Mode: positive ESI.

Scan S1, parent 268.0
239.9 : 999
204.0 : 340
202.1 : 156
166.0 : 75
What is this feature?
Reads as inorganic or metal-containing ion. This scan alone may not settle the call. (p = 0.78). tR 56.4 min. Energy setting: 35.

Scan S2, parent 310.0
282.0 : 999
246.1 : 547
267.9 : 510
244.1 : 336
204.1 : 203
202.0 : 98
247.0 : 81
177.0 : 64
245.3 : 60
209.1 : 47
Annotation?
Reads as inorganic or metal-containing ion. This scan alone may not settle the call. (p = 0.78). tR 56.4 min. Energy setting: 35.

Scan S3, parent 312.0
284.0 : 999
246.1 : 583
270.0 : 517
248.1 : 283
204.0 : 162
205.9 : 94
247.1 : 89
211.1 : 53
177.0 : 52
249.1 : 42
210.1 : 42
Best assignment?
Reads as inorganic or metal-containing ion. This scan alone may not settle the call. (p = 0.78). tR 56.4 min. Energy setting: 35.

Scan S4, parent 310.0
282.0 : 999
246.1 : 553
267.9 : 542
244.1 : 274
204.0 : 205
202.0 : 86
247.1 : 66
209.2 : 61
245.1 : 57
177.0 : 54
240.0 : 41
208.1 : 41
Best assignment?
Reads as inorganic or metal-containing ion. This scan alone may not settle the call. (p = 0.78). tR 56.5 min. Energy setting: 35.

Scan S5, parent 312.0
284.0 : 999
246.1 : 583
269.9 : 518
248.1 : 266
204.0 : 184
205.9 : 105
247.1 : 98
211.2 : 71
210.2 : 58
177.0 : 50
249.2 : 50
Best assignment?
Reads as inorganic or metal-containing ion. This scan alone may not settle the call. (p = 0.78). tR 56.5 min. Energy setting: 35.

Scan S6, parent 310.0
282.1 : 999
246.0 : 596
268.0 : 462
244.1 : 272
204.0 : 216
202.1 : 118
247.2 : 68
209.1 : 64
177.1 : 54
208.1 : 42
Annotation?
Reads as inorganic or metal-containing ion. This scan alone may not settle the call. (p = 0.78). tR 56.5 min. Energy setting: 35.

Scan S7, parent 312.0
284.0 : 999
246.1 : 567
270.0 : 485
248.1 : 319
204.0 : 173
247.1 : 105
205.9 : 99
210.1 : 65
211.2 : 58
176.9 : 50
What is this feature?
Reads as inorganic or metal-containing ion. This scan alone may not settle the call. (p = 0.78). tR 56.5 min. Energy setting: 35.

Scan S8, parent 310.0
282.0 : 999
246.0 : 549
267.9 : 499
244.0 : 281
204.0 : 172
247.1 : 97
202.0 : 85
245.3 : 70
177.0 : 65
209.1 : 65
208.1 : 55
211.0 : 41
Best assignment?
Reads as inorganic or metal-containing ion. This scan alone may not settle the call. (p = 0.78). tR 56.5 min. Energy setting: 35.

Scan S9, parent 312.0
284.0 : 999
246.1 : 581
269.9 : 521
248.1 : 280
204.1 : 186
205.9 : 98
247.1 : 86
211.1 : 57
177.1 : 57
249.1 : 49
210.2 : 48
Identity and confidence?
Reads as inorganic or metal-containing ion. This scan alone may not settle the call. (p = 0.78). tR 56.5 min. Energy setting: 35.

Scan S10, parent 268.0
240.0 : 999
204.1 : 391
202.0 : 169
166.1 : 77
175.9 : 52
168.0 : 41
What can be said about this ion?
Reads as inorganic or metal-containing ion. This scan alone may not settle the call. (p = 0.78). tR 56.5 min. Energy setting: 35.

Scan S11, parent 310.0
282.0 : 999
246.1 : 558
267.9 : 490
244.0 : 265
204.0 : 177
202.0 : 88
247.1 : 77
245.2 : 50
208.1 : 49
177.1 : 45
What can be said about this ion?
Reads as inorganic or metal-containing ion. This scan alone may not settle the call. (p = 0.78). tR 56.5 min. Energy setting: 35.

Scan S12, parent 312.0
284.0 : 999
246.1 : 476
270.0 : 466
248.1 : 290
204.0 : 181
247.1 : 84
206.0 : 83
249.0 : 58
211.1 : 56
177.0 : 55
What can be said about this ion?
Reads as inorganic or metal-containing ion. This scan alone may not settle the call. (p = 0.78). tR 56.5 min. Energy setting: 35.

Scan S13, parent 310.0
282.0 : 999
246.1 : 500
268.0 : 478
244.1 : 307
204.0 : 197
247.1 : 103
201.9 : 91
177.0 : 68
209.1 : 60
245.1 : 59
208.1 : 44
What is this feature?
Reads as inorganic or metal-containing ion. This scan alone may not settle the call. (p = 0.78). tR 56.6 min. Energy setting: 35.

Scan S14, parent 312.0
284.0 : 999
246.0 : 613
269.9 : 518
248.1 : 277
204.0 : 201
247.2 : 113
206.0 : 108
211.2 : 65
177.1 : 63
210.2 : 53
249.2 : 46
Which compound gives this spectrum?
Reads as inorganic or metal-containing ion. This scan alone may not settle the call. (p = 0.78). tR 56.6 min. Energy setting: 35.

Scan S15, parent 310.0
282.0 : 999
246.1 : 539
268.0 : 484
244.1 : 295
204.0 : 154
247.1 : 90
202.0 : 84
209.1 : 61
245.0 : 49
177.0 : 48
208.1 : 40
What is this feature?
Reads as inorganic or metal-containing ion. This scan alone may not settle the call. (p = 0.78). tR 56.6 min. Energy setting: 35.

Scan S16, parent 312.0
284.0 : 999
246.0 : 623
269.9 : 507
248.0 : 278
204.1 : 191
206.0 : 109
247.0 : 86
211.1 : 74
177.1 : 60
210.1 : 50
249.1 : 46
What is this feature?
Reads as inorganic or metal-containing ion. This scan alone may not settle the call. (p = 0.78). tR 56.6 min. Energy setting: 35.

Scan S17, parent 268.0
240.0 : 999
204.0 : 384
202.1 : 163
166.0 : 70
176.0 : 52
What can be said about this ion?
Reads as inorganic or metal-containing ion. (p = 0.80). tR 56.6 min. Energy setting: 35.

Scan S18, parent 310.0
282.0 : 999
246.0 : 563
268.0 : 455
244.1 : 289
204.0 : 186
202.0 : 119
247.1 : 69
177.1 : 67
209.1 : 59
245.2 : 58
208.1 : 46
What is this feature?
Reads as inorganic or metal-containing ion. This scan alone may not settle the call. (p = 0.78). tR 56.6 min. Energy setting: 35.

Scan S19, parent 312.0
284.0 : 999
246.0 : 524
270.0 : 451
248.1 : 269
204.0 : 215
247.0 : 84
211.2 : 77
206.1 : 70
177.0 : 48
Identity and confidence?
Reads as inorganic or metal-containing ion. This scan alone may not settle the call. (p = 0.78). tR 56.6 min. Energy setting: 35.

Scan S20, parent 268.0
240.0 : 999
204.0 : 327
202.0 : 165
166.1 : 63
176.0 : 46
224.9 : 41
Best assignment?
Reads as inorganic or metal-containing ion. This scan alone may not settle the call. (p = 0.78). tR 56.6 min. Energy setting: 35.

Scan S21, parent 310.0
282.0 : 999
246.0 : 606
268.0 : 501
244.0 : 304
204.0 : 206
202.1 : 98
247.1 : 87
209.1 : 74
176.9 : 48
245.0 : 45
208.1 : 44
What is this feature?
Reads as inorganic or metal-containing ion. This scan alone may not settle the call. (p = 0.78). tR 56.6 min. Energy setting: 35.

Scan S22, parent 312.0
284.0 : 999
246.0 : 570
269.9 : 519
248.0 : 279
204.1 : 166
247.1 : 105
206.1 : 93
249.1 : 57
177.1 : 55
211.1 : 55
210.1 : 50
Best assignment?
Reads as inorganic or metal-containing ion. This scan alone may not settle the call. (p = 0.78). tR 56.6 min. Energy setting: 35.

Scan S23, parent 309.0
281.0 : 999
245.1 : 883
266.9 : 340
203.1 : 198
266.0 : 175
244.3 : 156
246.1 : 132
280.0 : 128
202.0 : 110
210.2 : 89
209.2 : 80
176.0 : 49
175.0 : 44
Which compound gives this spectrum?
Reads as siloxane background ion. This scan alone may not settle the call. (p = 0.93). tR 56.6 min. Energy setting: 35.

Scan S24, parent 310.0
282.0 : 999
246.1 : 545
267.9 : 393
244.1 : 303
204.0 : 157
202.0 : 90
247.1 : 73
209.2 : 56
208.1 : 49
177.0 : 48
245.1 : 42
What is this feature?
Reads as inorganic or metal-containing ion. This scan alone may not settle the call. (p = 0.78). tR 56.7 min. Energy setting: 35.

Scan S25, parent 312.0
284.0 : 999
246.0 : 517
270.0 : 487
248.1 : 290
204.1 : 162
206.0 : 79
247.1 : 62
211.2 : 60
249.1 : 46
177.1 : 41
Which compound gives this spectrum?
Reads as inorganic or metal-containing ion. This scan alone may not settle the call. (p = 0.78). tR 56.7 min. Energy setting: 35.

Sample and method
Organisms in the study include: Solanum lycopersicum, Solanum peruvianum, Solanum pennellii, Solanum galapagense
Acquired on: LTQ-FT (Thermo Fisher Scientific)
This injection: tissue: fruit; organism: Solanum peruvianum; cultivar: LA0372
Project: Comparison of fruit metabolites among tomato varieties 2
Accession: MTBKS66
